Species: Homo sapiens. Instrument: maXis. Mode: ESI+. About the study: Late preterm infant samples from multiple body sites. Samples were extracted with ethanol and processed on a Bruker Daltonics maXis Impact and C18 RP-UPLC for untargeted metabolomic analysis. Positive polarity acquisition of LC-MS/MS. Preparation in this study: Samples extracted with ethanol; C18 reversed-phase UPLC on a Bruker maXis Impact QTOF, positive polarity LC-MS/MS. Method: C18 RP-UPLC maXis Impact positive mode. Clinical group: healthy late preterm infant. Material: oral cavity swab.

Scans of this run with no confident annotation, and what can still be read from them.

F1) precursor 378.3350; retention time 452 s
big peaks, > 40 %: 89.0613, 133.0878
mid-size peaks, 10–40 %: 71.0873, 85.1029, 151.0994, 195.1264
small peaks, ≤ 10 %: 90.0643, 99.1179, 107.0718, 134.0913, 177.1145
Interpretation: Small ions: 89.0613 C4H9O2+, 85.1029 C6H13+, 71.0873 C5H11+.

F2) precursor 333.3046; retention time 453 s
big peaks, > 40 %: 85.1028 [C6H13+], 89.0614
mid-size peaks, 10–40 %: 71.0877 [C5H11+], 91.0564 [C7H7+], 133.0885, 149.0618, 151.0987 [C6H15O4+], 240.2739
small peaks, ≤ 10 %: 105.0353, 107.0712 [C4H11O3+], 113.1361, 207.0616
Interpretation: Ion formula probably C19H41O4+. This scan alone may not settle the call. (p = 0.68).
Candidates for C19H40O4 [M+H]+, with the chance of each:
- 2-[2-(2-tridecoxyethoxy)ethoxy]ethanol, CCCCCCCCCCCCCOCCOCCOCCO, p=27%
- 2-[2-[2-(11-methyldodecoxy)ethoxy]ethoxy]ethanol, CC(C)CCCCCCCCCCOCCOCCOCCO, p=4%
- other, p=69%

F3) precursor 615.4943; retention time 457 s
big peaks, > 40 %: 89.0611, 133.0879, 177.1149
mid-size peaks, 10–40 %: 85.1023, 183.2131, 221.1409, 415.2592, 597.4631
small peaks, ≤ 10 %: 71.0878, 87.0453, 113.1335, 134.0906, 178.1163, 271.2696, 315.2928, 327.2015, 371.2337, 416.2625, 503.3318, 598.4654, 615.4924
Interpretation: Candidate ion formulas, none certain: C34H67N2O7+ (87% of fragment height). Under C34H67N2O7+: main product ions: 315.2928 C19H39O3+, 183.2131 C13H27+, 113.1335 C8H17+, 87.0453 C4H7O2+, 85.1023 C6H13+, 71.0878 C5H11+.

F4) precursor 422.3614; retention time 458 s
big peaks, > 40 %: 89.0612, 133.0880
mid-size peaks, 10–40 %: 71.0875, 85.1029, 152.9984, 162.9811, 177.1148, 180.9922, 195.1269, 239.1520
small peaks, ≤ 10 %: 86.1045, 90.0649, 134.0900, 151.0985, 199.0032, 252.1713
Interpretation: Small ions: 89.0612 C4H9O2+, 85.1029 C6H13+, 71.0875 C5H11+.

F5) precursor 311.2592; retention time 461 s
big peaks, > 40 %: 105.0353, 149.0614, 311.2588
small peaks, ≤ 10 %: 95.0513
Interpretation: Ion formula probably C19H35O3+. Another ion of the same compound would help confirm this.

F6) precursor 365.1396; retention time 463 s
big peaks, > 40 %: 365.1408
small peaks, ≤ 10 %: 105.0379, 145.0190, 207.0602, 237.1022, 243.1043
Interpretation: Ion formula probably C20H22NaO5+. This scan alone may not settle the call.

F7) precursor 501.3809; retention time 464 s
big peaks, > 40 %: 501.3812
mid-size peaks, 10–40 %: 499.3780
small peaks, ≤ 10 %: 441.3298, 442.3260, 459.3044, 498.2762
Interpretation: Ion formula probably C26H54NaO7+. Another ion of the same compound would help confirm this.

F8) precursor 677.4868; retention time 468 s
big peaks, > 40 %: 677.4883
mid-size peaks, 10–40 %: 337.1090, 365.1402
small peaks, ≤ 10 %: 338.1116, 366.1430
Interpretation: Ion formula probably C34H70NaO11+. Another ion of the same compound would help confirm this.

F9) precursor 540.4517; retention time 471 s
big peaks, > 40 %: 89.0612, 133.0868, 177.1140
mid-size peaks, 10–40 %: 85.1017 [C6H13+], 134.0906, 197.2287 [C14H29+], 327.2050 [C14H31O8+], 523.4234 [C28H59O8+ (loss of NH3)]
small peaks, ≤ 10 %: 87.0458 [C4H7O2+], 107.0722 [C4H11O3+], 117.0934 [C6H13O2+], 131.0737, 141.1651 [C10H21+], 155.1827, 175.1351 [C9H19O3+], 178.1181, 198.2304, 221.1382, 227.1305 [C12H19O4+], 241.2529 [C16H33O+], 283.1826, 285.2841, 328.2083, 524.4233 [C27H58NO8+ (loss of CH4)], 537.3814, 540.4481 [C28H62NO8+ (precursor)]
Interpretation: Ion formula probably C28H62NO8+. This scan alone may not settle the call. (p = 0.66).
Candidates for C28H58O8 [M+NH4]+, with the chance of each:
- CCCCCCCCCCCCCCOCCOCCOCCOCCOCCOCCOCCO, p=35%
- other, p=65%

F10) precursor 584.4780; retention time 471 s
big peaks, > 40 %: 89.0609 [C4H9O2+], 133.0874 [C6H13O3+], 177.1143 [C8H17O4+]
mid-size peaks, 10–40 %: 85.1032 [C6H13+], 197.2299 [C14H29+], 270.3185 [C18H40N+], 283.1772 [C12H27O7+], 285.2827 [C18H37O2+], 327.2055 [C14H31O8+], 371.2300 [C16H35O9+], 567.4496 [C30H63O9+ (loss of NH3)]
small peaks, ≤ 10 %: 71.0875 [C5H11+], 73.0670 [C4H9O+], 99.1175 [C7H15+], 117.0941, 127.1479 [C9H19+], 134.0920, 141.1644 [C10H21+], 221.1416 [C10H21O5+], 239.1514 [C10H23O6+], 265.1633, 267.1641, 271.3211, 337.1131, 372.2362, 568.4554, 584.4739 [C30H66NO9+ (precursor)]
Interpretation: Tentatively CCCCCCCCCCCCCCOCCOCCOCCOCCOCCOCCOCCOCCO or a related isomer (C30H62O9, [M+NH4]+). Class: Organooxygen compounds. (p = 0.61).
Candidates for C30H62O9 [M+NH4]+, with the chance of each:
- CCCCCCCCCCCCCCOCCOCCOCCOCCOCCOCCOCCOCCO, p=61%
- other, p=39%

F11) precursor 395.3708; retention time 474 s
big peaks, > 40 %: 133.1024 [C10H13+], 145.1029 [C11H13+], 147.1184 [C11H15+], 159.1185 [C12H15+], 395.3699 [C29H47+ (precursor)]
mid-size peaks, 10–40 %: 81.0718 [C6H9+], 91.0558 [C7H7+], 95.0864 [C7H11+], 105.0714 [C8H9+], 107.0868 [C8H11+], 109.1024 [C8H13+], 117.0706 [C9H9+], 119.0864 [C9H11+], 121.1027 [C9H13+], 123.1181 [C9H15+], 131.0866 [C10H11+], 135.1187 [C10H15+], 146.1068, 149.1328 [C11H17+], 157.1026 [C12H13+], 160.1212, 161.1341 [C12H17+], 173.1345 [C13H17+], 185.1346 [C14H17+], 187.1511 [C14H19+], 199.1492 [C15H19+], 213.1666 [C16H21+], 255.2143 [C19H27+]
Interpretation: Ion formula probably C29H47+. Class: Steroids and steroid derivatives. (p = 0.88).
Candidates, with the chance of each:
- Ikshusterol, CCC(CCC(C)C1CCC2C3C(O)C=C4CC(O)CCC4(C)C3CCC12C)C(C)C as [M+H-2H2O]+, p=19%
- Stigmast-4-ene-3,6-diol, CCC(CCC(C)C1CCC2C3CC(O)C4=CC(O)CCC4(C)C3CCC12C)C(C)C as [M+H-2H2O]+, p=4%
- CCC(CCC(C)C1CCC2C3C=CC4=CC=CCC4(C)C3CCC12C)C(C)C as [M+H]+, p=4%
- other, p=73%

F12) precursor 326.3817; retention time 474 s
big peaks, > 40 %: 326.3816 [C22H48N+ (precursor)]
mid-size peaks, 10–40 %: 186.2238 [C12H28N+]
small peaks, ≤ 10 %: 184.2082 [C12H26N+], 187.2274
Interpretation: Tentatively Didecyl-dimethylammonium, CCCCCCCCCC[N+](C)(C)CCCCCCCCCC or a related isomer (C22H48N, [M]+). Class: Organonitrogen compounds. This scan alone may not settle the call. (p = 0.66).
Candidates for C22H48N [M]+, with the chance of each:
- Didecyl-dimethylammonium, CCCCCCCCCC[N+](C)(C)CCCCCCCCCC, p=66%
- other, p=34%

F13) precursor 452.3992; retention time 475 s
big peaks, > 40 %: 89.0610, 133.0872, 177.1151, 239.1492 [C10H23O6+], 245.2271 [C18H29+]
mid-size peaks, 10–40 %: 109.1035 [C8H13+], 121.1026 [C9H13+], 195.1219 [C8H19O5+], 409.3594, 435.3694 [C24H51O6+ (loss of NH3)]
Interpretation: [M+NH4]+ of C24H50O6; probably CCCCCCCCCCCCCCOCCOCCOCCOCCOCCO or a near isomer. Class: Organooxygen compounds. (p = 0.72).
Candidates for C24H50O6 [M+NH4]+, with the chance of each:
- CCCCCCCCCCCCCCOCCOCCOCCOCCOCCO, p=72%
- other, p=28%

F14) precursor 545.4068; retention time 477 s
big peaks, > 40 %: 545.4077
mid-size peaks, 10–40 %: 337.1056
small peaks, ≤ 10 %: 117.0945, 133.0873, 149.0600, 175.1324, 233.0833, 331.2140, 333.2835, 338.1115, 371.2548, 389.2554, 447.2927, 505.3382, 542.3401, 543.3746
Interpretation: Ion formula probably C28H58NaO8+. Another ion of the same compound would help confirm this.

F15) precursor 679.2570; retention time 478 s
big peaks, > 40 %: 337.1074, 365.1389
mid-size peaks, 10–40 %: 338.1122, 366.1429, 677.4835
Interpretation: Candidate ion formulas, none certain: C33H43O15+ (86% of fragment height); C40H39O10+ (86% of fragment height).
